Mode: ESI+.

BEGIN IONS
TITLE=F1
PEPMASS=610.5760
93.0647 6
95.0819 7
97.0967 10
107.0809 8
109.0940 7
111.1131 7
113.0848 5
121.0961 17
123.1134 8
125.0914 5
125.1290 13
135.1125 35
136.1157 7
139.1076 13
149.1290 23
151.1463 7
153.1255 10
158.9631 9
163.1429 13
164.1480 7
165.1637 13 C12H21+
171.1427 5
177.1647 5
191.1759 8
195.1730 6 C13H23O+
205.1962 10
209.1838 8
213.1838 6 C13H25O2+
241.2115 6
247.2405 100 C18H31+
248.2424 31
265.2515 67 C18H33O+
266.2545 13
311.2922 57 C20H39O2+
312.2928 12
365.1371 5
END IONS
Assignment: Tentatively 8-[(Z)-octadec-9-enoyl]oxyicosanoic acid, CCCCCCCCC=CCCCCCCCC(=O)OC(CCCCCCCCCCCC)CCCCCCC(=O)O or a related isomer (C38H72O4, [M+NH4]+). Likely class: Fatty Acyls. Estimated probability 0.52. Eluted at 12.9 min.

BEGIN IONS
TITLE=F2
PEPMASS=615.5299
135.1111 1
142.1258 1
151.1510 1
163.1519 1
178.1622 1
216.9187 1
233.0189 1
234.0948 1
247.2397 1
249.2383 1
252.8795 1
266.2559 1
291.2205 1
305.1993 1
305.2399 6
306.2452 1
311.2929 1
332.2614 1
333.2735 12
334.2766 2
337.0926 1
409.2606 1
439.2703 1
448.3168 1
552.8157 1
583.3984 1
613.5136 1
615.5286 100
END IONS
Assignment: Ion formula probably C38H72NaO4+. A better scan would help confirm this. Eluted at 12.9 min.

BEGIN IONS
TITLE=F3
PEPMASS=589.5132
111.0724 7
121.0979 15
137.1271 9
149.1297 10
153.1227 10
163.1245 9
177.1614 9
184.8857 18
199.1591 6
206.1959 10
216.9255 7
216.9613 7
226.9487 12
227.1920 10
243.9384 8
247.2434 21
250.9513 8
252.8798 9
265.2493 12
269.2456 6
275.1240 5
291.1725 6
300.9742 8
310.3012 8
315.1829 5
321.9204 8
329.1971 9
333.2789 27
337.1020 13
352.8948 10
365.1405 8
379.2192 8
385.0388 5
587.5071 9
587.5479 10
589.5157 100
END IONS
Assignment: Ion formula probably C36H70NaO4+. A better scan would help confirm this. Eluted at 12.9 min.

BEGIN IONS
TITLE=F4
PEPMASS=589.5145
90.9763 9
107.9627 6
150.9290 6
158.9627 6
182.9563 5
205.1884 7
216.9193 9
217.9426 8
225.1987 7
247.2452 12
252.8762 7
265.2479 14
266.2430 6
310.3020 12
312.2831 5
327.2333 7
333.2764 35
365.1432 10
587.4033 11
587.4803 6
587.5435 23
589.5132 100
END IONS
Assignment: Ion formula probably C36H70NaO4+. A better scan would help confirm this. Eluted at 12.9 min.

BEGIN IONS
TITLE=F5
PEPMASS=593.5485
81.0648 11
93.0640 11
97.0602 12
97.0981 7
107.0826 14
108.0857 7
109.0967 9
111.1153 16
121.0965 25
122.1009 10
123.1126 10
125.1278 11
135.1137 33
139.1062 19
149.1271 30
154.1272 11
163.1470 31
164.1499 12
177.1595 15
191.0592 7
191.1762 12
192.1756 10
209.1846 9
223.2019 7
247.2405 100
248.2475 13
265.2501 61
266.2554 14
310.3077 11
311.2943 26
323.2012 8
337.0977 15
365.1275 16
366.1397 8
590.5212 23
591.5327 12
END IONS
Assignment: Composition C38H73O4+; not identified further. Much of the strong signal is not assigned to this ion. Eluted at 12.9 min.

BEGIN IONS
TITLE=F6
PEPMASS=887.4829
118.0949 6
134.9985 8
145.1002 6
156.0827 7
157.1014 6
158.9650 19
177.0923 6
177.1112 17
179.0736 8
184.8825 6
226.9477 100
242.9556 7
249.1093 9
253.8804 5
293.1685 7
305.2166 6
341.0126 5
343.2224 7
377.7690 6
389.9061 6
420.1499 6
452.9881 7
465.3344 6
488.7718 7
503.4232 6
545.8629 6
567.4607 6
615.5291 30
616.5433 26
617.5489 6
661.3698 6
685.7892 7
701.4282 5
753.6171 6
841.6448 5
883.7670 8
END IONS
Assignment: Low-mass fragments fit 157.1014 C12H13+, 145.1002 C11H13+. Eluted at 13.0 min.

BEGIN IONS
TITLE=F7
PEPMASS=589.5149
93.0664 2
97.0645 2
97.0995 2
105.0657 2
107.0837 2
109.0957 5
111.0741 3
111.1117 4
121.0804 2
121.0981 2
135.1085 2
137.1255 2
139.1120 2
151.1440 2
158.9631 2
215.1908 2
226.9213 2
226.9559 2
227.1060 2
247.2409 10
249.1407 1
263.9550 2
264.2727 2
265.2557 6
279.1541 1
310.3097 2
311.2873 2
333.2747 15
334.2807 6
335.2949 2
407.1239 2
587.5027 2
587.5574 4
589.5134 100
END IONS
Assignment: Composition C36H70NaO4+; not identified further. A better scan would help confirm this. Eluted at 13.1 min.

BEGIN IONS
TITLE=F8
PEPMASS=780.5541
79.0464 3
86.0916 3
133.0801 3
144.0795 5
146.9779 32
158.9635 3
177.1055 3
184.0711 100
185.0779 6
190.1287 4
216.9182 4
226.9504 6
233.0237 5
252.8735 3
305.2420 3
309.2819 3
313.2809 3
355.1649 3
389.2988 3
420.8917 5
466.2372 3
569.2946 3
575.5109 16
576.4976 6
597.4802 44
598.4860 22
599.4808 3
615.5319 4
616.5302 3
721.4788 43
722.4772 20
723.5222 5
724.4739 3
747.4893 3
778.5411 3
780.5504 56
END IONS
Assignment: Ion formula probably C44H79NO8P+. Eluted at 13.2 min.

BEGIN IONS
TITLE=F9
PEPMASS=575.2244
133.0849 6
140.0258 5
177.1177 3
233.0785 18 C11H14NaO4+
243.0939 4
244.1066 6
259.0937 3
261.1067 32
262.1088 5
264.1262 3
264.8368 3
283.1728 3
285.1822 4
302.0394 5
302.8889 3
309.1918 3
316.8261 4
328.7734 4
334.0117 5
337.1032 100
337.2086 5
338.1043 18
353.2074 3
365.1335 83 C20H22NaO5+
365.2729 4
366.1290 11
368.8061 3
415.2417 3
421.9133 5
458.7662 5
END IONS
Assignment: Ion C31H36NaO9+, likely [M+Na]+ of C31H36O9; structure open. A better scan would help confirm this. Estimated probability 0.74. Eluted at 13.3 min.

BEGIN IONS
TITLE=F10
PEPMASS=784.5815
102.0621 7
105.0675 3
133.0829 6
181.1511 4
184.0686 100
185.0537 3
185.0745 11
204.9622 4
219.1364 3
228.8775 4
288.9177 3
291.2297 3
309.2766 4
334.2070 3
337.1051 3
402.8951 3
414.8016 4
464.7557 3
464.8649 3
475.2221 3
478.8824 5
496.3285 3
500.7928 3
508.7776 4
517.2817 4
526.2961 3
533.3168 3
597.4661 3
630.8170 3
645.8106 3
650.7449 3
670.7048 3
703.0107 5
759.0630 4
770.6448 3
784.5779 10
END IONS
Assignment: Ion formula probably C44H83NO8P+. Much of the strong signal is not assigned to this ion. Eluted at 13.4 min.

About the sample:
Instrument: maXis
Study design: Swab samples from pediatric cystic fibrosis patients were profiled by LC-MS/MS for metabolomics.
This injection: run type: pooled QC; method: maXis LC-MS/MS
Study: Pediatric CF samples
